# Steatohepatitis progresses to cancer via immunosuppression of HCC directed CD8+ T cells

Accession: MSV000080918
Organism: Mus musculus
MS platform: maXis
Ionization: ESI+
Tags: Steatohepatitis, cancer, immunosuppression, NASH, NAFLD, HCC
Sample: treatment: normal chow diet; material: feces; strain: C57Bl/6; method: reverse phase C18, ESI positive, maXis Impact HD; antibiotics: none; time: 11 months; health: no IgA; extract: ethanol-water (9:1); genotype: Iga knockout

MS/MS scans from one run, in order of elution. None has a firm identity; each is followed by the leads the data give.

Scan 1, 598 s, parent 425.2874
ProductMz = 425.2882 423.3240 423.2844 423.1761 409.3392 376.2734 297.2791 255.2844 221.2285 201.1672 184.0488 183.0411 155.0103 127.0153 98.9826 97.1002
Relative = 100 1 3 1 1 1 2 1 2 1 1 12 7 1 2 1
[M+Na]+ of C22H42O6; a weak lead is Triethylene glycol bis(2-ethylhexanoate), CCCCC(CC)C(=O)OCCOCCOCCOC(=O)C(CC)CCCC or something close to it. Another ion of the same compound would help confirm this.
Peak formulas, by exact mass: 297.2791 C19H37O2+ | 97.1002 C7H13+

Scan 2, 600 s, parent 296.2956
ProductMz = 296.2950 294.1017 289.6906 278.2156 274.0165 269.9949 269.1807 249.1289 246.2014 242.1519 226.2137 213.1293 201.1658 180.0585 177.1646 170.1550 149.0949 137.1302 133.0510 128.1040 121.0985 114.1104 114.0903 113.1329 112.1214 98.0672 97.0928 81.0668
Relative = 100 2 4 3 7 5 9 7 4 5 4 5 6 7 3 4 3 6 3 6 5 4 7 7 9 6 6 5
Best ion formula, uncertain: C19H38NO+.

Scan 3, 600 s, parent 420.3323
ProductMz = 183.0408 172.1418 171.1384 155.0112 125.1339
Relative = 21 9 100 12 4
Tentatively Triethylene glycol bis(2-ethylhexanoate), CCCCC(CC)C(=O)OCCOCCOCCOC(=O)C(CC)CCCC (C22H42O6, [M+NH4]+). A better scan would help confirm this.
Candidates for C22H42O6 [M+NH4]+, with the chance of each: Triethylene glycol bis(2-ethylhexanoate), CCCCC(CC)C(=O)OCCOCCOCCOC(=O)C(CC)CCCC, p=55% | none of these, p=45%
Peak formulas, by exact mass: 171.1384 C10H19O2+

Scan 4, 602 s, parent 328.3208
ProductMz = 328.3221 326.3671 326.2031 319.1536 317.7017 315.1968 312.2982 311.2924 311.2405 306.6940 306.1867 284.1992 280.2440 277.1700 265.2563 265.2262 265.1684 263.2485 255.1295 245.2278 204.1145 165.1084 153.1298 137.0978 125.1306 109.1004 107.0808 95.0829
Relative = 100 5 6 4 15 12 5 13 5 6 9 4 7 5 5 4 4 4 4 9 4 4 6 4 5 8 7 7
Best ion formula, uncertain: C20H42NO2+.

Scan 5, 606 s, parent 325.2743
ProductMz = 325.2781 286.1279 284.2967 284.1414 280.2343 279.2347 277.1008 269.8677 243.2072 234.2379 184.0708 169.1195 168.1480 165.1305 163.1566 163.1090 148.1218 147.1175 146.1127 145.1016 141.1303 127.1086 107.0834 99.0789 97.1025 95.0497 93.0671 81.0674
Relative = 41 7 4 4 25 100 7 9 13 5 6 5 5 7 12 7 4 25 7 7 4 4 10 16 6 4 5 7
The ion is C20H37O3+. Some main peaks are unassigned, so the spectrum may be mixed.

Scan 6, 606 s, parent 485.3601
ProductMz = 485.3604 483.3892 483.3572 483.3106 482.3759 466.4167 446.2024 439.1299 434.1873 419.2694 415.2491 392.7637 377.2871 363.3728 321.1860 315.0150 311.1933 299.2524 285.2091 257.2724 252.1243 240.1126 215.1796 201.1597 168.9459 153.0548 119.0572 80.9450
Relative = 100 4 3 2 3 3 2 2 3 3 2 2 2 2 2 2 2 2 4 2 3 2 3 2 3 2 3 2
Best ion formula, uncertain: C29H50NaO4+. Another ion of the same compound would help confirm this.

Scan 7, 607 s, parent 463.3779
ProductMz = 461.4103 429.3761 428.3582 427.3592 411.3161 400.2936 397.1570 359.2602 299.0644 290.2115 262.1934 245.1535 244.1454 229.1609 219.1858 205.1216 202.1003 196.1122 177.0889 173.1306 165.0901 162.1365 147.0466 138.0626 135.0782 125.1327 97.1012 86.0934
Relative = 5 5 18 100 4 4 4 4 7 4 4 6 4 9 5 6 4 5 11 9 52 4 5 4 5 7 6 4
Best ion formula, uncertain: C29H51O4+.

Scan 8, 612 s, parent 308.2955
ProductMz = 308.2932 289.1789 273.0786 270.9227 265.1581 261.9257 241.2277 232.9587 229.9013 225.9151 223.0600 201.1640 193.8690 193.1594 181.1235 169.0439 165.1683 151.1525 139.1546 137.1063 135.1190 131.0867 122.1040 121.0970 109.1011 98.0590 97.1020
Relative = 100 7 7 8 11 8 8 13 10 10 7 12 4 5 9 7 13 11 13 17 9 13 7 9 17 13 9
Best ion formula, uncertain: C20H38NO+.

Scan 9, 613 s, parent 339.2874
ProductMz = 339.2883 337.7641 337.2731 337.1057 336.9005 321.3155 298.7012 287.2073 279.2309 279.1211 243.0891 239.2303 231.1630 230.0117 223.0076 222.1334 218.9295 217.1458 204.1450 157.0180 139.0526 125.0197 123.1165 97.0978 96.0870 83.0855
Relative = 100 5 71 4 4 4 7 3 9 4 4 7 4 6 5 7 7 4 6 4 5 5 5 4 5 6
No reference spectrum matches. No confident formula. Fragments with one fitting formula: 123.1165 C9H15+, 83.0855 C6H11+.

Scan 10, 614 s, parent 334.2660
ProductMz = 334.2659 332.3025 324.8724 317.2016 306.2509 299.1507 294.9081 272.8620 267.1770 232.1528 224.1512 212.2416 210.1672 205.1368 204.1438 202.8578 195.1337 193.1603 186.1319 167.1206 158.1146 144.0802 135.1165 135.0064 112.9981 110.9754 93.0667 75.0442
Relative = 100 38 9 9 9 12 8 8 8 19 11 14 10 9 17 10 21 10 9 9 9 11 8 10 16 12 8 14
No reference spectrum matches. No confident formula. Fragments with one fitting formula: 75.0442 C3H7O2+.

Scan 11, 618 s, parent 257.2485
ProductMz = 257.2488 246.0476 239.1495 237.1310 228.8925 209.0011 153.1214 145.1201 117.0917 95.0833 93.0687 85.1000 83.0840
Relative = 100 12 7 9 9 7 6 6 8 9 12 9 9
Likely formula C16H32O2 ([M+H]+, ion C16H33O2+).

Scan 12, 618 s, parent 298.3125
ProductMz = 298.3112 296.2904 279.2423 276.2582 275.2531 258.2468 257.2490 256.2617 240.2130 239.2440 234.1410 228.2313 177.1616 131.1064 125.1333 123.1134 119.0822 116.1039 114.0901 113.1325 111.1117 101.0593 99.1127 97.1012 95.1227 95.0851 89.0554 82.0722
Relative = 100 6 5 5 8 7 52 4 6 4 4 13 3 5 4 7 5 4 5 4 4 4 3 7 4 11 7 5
The ion is C19H40NO+. A better scan would help confirm this.

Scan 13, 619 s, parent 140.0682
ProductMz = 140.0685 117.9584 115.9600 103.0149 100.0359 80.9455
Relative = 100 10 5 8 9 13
Best ion formula, uncertain: C5H11NNaO2+. Another ion of the same compound would help confirm this.

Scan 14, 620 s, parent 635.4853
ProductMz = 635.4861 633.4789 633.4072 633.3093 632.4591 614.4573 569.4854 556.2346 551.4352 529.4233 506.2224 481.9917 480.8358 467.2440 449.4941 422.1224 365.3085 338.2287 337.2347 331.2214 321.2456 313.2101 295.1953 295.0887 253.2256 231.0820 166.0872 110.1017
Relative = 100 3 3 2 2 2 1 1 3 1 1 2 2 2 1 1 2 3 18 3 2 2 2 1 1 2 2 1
Best ion formula, uncertain: C36H68NaO7+. A better scan would help confirm this.

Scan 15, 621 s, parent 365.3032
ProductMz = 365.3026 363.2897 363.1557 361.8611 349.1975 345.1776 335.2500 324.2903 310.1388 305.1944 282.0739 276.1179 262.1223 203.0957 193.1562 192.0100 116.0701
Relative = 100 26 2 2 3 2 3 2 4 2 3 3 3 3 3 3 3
Best ion formula, uncertain: C21H42NaO3+. A better scan would help confirm this.

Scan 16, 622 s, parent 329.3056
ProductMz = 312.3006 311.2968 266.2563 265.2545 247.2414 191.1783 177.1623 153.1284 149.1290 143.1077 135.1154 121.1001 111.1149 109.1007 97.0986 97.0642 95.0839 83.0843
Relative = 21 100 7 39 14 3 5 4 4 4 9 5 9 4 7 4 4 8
The ion is C20H41O3+. A better scan would help confirm this.

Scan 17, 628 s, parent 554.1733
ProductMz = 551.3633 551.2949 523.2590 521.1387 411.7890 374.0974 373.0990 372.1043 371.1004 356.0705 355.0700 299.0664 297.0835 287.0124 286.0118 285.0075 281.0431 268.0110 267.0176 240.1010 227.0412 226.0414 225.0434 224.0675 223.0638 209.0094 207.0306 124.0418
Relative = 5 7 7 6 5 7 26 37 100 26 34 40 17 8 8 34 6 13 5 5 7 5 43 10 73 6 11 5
Reads as siloxane background ion.

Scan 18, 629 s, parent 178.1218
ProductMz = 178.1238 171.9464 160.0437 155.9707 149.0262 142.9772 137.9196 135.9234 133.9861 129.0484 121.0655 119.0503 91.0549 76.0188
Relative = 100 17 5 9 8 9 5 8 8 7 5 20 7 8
The ion is C11H16NO+. A better scan would help confirm this.

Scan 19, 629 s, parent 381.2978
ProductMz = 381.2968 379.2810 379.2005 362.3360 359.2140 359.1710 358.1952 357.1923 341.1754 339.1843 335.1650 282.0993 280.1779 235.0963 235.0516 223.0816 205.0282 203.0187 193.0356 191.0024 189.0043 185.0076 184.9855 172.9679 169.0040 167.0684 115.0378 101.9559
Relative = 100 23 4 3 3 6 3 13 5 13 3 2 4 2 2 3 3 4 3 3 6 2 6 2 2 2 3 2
Best ion formula, uncertain: C21H42NaO4+. A better scan would help confirm this.
